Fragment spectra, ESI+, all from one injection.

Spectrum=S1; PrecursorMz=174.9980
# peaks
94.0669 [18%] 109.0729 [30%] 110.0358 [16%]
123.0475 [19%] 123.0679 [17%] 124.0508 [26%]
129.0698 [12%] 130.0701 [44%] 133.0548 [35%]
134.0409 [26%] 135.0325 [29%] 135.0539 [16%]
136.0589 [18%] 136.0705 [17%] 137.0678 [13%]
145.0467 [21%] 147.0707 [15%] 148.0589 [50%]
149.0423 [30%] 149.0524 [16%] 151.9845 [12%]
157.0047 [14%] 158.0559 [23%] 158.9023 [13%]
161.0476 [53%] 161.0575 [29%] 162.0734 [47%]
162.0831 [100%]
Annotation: No annotation. Elutes at 157 s.

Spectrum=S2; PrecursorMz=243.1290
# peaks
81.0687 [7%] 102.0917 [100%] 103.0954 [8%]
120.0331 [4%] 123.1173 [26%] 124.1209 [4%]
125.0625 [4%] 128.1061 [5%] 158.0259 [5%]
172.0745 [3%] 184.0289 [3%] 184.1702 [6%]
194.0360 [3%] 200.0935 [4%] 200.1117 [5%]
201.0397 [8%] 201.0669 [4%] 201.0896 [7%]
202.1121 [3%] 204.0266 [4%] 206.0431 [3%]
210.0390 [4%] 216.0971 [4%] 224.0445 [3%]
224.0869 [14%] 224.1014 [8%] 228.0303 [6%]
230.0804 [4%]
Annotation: Fragments with one fitting formula: 102.0917 C5H12NO+. Elutes at 158 s.

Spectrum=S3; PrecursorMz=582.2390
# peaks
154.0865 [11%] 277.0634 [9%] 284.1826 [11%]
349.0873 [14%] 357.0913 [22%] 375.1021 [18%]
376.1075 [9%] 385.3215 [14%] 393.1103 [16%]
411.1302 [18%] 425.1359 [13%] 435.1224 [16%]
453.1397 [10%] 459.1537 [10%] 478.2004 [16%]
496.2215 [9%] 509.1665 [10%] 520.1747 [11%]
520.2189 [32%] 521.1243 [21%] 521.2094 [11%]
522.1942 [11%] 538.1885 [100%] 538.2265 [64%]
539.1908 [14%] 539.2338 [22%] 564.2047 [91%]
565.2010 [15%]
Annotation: Precursor loses HNCO to 539.2338. Fragments with one fitting formula: 154.0865 C8H12NO2+. Elutes at 158 s.

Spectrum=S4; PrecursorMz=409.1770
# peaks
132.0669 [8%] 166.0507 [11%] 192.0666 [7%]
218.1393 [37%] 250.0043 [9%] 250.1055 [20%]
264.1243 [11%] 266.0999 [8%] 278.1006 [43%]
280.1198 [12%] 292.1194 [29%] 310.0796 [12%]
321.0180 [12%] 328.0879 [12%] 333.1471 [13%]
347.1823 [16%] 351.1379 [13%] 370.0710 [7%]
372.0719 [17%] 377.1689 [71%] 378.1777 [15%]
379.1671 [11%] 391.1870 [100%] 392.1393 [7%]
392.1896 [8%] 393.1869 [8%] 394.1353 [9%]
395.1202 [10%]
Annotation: Best ion formula, uncertain: C23H25N2O5+. Elutes at 160 s.

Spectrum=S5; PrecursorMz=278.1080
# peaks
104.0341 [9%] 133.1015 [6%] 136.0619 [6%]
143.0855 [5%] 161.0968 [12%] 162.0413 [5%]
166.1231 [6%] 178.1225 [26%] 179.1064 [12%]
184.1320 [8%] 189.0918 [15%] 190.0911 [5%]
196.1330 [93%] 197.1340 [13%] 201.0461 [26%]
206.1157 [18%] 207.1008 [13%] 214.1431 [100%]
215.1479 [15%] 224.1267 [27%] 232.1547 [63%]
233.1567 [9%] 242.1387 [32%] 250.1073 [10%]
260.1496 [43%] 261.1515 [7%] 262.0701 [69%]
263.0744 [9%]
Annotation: Fragments with one fitting formula: 166.1231 C10H16NO+, 162.0413 C6H4N5O+, 136.0619 C5H6N5+. Elutes at 162 s.

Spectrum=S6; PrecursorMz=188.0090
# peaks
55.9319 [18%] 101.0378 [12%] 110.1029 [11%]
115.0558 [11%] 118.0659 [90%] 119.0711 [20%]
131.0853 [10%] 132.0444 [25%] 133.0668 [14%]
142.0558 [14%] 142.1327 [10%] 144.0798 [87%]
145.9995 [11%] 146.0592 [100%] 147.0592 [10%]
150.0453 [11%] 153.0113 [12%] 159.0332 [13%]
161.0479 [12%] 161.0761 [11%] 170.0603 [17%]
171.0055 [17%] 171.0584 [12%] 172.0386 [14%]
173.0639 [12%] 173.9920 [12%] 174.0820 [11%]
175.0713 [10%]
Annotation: Precursor loses C2H2O to 145.9995. Elutes at 163 s.

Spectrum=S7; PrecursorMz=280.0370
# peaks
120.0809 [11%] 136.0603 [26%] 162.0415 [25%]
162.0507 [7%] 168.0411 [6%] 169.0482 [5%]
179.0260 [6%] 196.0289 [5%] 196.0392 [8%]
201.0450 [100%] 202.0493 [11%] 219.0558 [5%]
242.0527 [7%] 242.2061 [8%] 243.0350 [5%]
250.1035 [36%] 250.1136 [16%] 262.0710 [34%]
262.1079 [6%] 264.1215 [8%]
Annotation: Fragments with one fitting formula: 120.0809 C8H10N+. Elutes at 163 s.

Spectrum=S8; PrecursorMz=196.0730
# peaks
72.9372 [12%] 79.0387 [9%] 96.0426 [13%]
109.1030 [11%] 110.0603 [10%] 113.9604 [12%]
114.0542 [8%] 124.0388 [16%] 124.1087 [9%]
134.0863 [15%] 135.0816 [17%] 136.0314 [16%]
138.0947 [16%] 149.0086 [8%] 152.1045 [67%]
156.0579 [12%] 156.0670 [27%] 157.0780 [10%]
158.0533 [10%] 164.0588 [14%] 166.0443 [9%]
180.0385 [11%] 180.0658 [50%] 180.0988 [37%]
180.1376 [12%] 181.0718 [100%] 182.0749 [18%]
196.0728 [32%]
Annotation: Fragments with one fitting formula: 110.0603 C6H8NO+, 79.0387 C2H7O3+. Elutes at 164 s.

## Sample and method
Source: Lecanicillium psalliotae
MS platform: Xevo TQ MS
This injection: strain: H35; medium: brown rice
Study: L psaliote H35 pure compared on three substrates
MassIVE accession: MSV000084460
